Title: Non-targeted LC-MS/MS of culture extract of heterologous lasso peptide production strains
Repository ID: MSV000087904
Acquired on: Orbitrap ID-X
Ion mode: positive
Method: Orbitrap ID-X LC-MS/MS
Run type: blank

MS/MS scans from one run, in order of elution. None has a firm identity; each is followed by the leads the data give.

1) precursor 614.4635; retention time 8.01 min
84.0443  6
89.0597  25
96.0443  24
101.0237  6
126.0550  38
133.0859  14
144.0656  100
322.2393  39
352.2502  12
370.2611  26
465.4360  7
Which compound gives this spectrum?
By mass alone: 144.0656 C6H10NO3+, 126.0550 C6H8NO2+, 101.0237 C4H5O3+, 89.0597 C4H9O2+, 84.0443 C4H6NO+. Commonly read as 89.0597 (polyethylene glycol unit), though other structures fit.

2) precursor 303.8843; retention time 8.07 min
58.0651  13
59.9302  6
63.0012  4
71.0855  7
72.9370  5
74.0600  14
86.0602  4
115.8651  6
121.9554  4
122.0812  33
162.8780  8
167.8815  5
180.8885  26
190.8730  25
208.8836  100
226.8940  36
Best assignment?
Likely inorganic or metal-containing ion.

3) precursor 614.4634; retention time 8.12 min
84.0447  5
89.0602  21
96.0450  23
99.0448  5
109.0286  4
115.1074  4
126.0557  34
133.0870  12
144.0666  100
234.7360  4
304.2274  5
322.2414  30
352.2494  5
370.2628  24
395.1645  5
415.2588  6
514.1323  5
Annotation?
By mass alone: 126.0557 C6H8NO2+, 99.0448 C5H7O2+, 96.0450 C5H6NO+, 89.0602 C4H9O2+. Commonly read as 89.0602 (polyethylene glycol unit), though other structures fit.

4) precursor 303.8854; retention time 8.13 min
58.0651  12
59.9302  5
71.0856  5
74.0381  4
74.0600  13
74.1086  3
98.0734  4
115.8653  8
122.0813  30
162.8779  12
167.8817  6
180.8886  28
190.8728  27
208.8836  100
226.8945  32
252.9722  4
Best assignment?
Likely inorganic or metal-containing ion.

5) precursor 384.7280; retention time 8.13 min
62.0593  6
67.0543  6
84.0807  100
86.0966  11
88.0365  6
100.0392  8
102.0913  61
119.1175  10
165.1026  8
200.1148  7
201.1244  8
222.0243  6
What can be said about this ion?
By mass alone: 165.1026 C9H13N2O+, 119.1175 C5H15N2O+, 100.0392 C4H6NO2+, 86.0966 C5H12N+, 84.0807 C5H10N+, 67.0543 C5H7+, 62.0593 C2H8NO+. Commonly read as 84.0807 (lysine or pipecolate immonium), though other structures fit.

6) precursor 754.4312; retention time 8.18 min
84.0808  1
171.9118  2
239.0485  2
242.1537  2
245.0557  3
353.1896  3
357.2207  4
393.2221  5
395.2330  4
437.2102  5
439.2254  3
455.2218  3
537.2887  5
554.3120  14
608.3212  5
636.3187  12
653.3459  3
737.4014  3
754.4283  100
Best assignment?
Formula candidates: C38H64N3O10S+ (score 0.11, explains 96%). Losses from the precursor: NH3 to 737.4014. By mass alone: 84.0808 C5H10N+.

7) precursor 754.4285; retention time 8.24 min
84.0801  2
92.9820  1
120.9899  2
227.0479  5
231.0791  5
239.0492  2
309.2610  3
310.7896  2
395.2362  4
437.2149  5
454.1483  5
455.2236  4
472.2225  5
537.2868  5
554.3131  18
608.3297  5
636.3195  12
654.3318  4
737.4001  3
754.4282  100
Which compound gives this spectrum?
Losses from the precursor: NH3 to 737.4001. By mass alone: 84.0801 C5H10N+.

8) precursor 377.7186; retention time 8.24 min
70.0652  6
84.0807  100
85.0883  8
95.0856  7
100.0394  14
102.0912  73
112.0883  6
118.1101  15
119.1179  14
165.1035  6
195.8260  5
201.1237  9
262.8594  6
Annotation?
By mass alone: 119.1179 C5H15N2O+, 100.0394 C4H6NO2+, 95.0856 C7H11+, 84.0807 C5H10N+, 70.0652 C4H8N+. Commonly read as 84.0807 (lysine or pipecolate immonium), though other structures fit.

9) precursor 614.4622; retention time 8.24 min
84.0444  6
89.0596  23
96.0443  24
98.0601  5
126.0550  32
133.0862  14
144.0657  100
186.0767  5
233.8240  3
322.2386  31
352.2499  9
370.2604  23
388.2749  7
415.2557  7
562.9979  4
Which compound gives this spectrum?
Formula candidates: C34H64NO8+ (score 0.51, explains 89%). Assuming C34H64NO8+: peaks explained: 370.2604 C20H36NO5+, 352.2499 C20H34NO4+, 322.2386 C19H32NO3+, 186.0767 C8H12NO4+, 144.0657 C6H10NO3+, 126.0550 C6H8NO2+, 98.0601 C5H8NO+, 96.0443 C5H6NO+, 84.0444 C4H6NO+.

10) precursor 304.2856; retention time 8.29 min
58.0651  43 [C3H8N+]
60.0445  10 [C2H6NO+]
71.0854  24 [C5H11+]
74.0599  61 [C3H8NO+]
85.1012  13 [C6H13+]
86.0601  10 [C4H8NO+]
88.0755  5 [C4H10NO+]
104.0708  6 [C4H10NO2+]
115.8652  7
118.0868  12 [C5H12NO2+ (C12H26O lost)]
122.0812  100 [C4H12NO3+ (C13H26 lost)]
180.8891  23
190.8733  19
208.8837  56
226.8947  18
256.2617  7
304.2872  36 [precursor]
Best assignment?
[M+H]+ of C17H37NO3; a weak lead is N,N-bis(2-hydroxyethyl)tridecan-1-amine oxide, CCCCCCCCCCCCC[N+]([O-])(CCO)CCO or something close to it. Likely class: Organonitrogen compounds.
Ranked candidates for C17H37NO3 [M+H]+: 0.62 N,N-bis(2-hydroxyethyl)tridecan-1-amine oxide, CCCCCCCCCCCCC[N+]([O-])(CCO)CCO; 0.38 not listed

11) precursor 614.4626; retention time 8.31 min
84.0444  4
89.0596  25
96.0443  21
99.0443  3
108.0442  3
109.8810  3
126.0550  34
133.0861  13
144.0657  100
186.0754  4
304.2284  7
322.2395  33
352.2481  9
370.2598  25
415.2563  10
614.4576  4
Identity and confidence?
By mass alone: 144.0657 C6H10NO3+, 126.0550 C6H8NO2+, 89.0596 C4H9O2+. Commonly read as 89.0596 (polyethylene glycol unit), though other structures fit.

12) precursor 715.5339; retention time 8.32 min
84.0818  22
102.0924  7
138.0932  6
154.0881  7
165.1045  9
179.8007  6
201.1269  100 [C14H17O+]
319.2400  29
397.3132  21 [C16H41N6O5+]
401.2464  17
415.2889  6 [C15H39N6O7+]
550.0206  5
597.4212  6 [C31H57N4O7+ (C5H14N2O lost)]
679.0569  5
What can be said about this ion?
Ion formula probably C36H71N6O8+.
Ranked candidates for C36H70N6O8 [M+H]+: 0.10 CC(C)CCCCCCCCCC(=O)N(O)CCCCCNC(=O)CCC(=O)N(O)CCCCCNC(=O)CCC(=O)N(O)CCCCCN; 0.05 CCCCCCCCCCCCC(=O)N(O)CCCCCNC(=O)CCC(=O)N(O)CCCCCNC(=O)CCC(=O)N(O)CCCCCN; 0.85 not listed

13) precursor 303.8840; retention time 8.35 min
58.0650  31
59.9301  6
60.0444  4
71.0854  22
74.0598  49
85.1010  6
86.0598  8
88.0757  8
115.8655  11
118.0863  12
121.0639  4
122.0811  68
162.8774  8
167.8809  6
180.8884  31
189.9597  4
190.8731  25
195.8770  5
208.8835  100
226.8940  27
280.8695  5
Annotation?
Likely inorganic or metal-containing ion. This scan alone may not settle the call.

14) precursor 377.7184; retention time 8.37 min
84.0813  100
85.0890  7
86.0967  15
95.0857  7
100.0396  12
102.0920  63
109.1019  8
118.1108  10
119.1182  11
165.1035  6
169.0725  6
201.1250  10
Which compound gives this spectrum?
By mass alone: 119.1182 C5H15N2O+, 109.1019 C8H13+, 102.0920 C5H12NO+, 100.0396 C4H6NO2+, 95.0857 C7H11+, 86.0967 C5H12N+, 84.0813 C5H10N+. Commonly read as 84.0813 (lysine or pipecolate immonium), though other structures fit.

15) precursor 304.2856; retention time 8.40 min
58.0650  42 [C3H8N+]
59.9302  6
60.0443  5 [C2H6NO+]
71.0854  28 [C5H11+]
74.0599  54 [C3H8NO+]
85.1009  13 [C6H13+]
86.0601  9 [C4H8NO+]
88.0756  29 [C4H10NO+]
104.0708  6 [C4H10NO2+]
115.8651  7
118.0862  13 [C5H12NO2+ (C12H26O lost)]
122.0811  100 [C4H12NO3+ (C13H26 lost)]
146.8932  4
180.8887  15
186.1264  4
190.8732  11
199.8705  4
208.8838  43
226.8947  13
254.9245  5
256.2639  13 [C16H34NO+ (CH4O2 lost)]
304.2867  38 [precursor]
Best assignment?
[M+H]+ of C17H37NO3; a weak lead is N,N-bis(2-hydroxyethyl)tridecan-1-amine oxide, CCCCCCCCCCCCC[N+]([O-])(CCO)CCO or something close to it. Likely class: Organonitrogen compounds.
Ranked candidates for C17H37NO3 [M+H]+: 0.61 N,N-bis(2-hydroxyethyl)tridecan-1-amine oxide, CCCCCCCCCCCCC[N+]([O-])(CCO)CCO; 0.39 not listed

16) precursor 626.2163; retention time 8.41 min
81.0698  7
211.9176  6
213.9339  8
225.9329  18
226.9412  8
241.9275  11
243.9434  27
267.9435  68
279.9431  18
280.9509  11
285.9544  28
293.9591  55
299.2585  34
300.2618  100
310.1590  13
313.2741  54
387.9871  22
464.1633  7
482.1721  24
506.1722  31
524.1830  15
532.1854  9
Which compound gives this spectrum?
By mass alone: 81.0698 C6H9+.

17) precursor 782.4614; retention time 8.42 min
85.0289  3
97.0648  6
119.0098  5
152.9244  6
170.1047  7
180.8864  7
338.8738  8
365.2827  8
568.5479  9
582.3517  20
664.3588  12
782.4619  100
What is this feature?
By mass alone: 97.0648 C6H9O+, 85.0289 C4H5O2+.

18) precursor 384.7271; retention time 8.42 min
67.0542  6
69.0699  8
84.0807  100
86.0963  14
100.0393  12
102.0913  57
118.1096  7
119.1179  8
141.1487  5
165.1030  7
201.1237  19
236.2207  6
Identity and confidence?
By mass alone: 119.1179 C5H15N2O+, 100.0393 C4H6NO2+, 86.0963 C5H12N+, 84.0807 C5H10N+, 69.0699 C5H9+, 67.0542 C5H7+. Commonly read as 84.0807 (lysine or pipecolate immonium), though other structures fit.

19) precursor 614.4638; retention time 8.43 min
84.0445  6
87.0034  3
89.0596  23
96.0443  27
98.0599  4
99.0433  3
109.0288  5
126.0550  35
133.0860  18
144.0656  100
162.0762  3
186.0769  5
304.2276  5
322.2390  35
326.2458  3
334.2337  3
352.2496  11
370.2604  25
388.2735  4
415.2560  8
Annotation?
Formula candidates: C34H64NO8+ (score 0.78, explains 94%). Assuming C34H64NO8+: main product ions: 370.2604 C20H36NO5+, 352.2496 C20H34NO4+, 322.2390 C19H32NO3+, 304.2276 C19H30NO2+, 186.0769 C8H12NO4+, 144.0656 C6H10NO3+, 126.0550 C6H8NO2+, 109.0288 C6H5O2+, 96.0443 C5H6NO+, 84.0445 C4H6NO+.

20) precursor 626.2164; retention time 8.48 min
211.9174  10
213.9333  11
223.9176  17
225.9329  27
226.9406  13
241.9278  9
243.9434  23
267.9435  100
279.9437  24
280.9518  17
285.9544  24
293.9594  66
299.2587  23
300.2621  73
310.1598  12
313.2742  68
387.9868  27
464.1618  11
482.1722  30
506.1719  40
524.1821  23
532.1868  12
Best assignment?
Losses from the precursor: C6H10O5 to 464.1618.

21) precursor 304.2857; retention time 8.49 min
58.0651  47 [C3H8N+]
60.0443  10 [C2H6NO+]
68.0492  5 [C4H6N+]
71.0853  24 [C5H11+]
74.0599  61 [C3H8NO+]
85.1011  15 [C6H13+]
86.0600  14 [C4H8NO+]
88.0756  40 [C4H10NO+]
104.0705  5 [C4H10NO2+]
115.8658  6
118.0860  15 [C5H12NO2+ (C12H26O lost)]
122.0812  100 [C4H12NO3+ (C13H26 lost)]
150.9387  5
167.8805  5
180.8885  14
190.8723  12
208.8836  34
226.8932  9
256.2638  22 [C16H34NO+ (CH4O2 lost)]
304.2862  52 [precursor]
Best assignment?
[M+H]+ of C17H37NO3; a weak lead is N,N-bis(2-hydroxyethyl)tridecan-1-amine oxide, CCCCCCCCCCCCC[N+]([O-])(CCO)CCO or something close to it. Likely class: Organonitrogen compounds.
Ranked candidates for C17H37NO3 [M+H]+: 0.62 N,N-bis(2-hydroxyethyl)tridecan-1-amine oxide, CCCCCCCCCCCCC[N+]([O-])(CCO)CCO; 0.38 not listed

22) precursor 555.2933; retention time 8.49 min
81.0335  4 [C5H5O+]
81.0698  11 [C6H9+]
83.0855  8 [C6H11+]
95.0855  14 [C7H11+]
97.1011  6 [C7H13+]
98.9841  18 [H4O4P+]
109.0283  2
109.1011  8 [C8H13+]
111.1168  2
123.1168  4 [C9H15+]
137.1324  2
155.0103  100 [C3H8O5P+]
313.2737  76 [C19H37O3+]
317.0633  7 [C9H18O10P+]
393.2401  7 [C19H38O6P+ (C6H10O5 lost)]
401.2897  4 [C22H41O6+ (C3H7O5P lost)]
Identity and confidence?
Likely the lipid LPI 16:0 (C25H49O12P, [M+H-H2O]+).
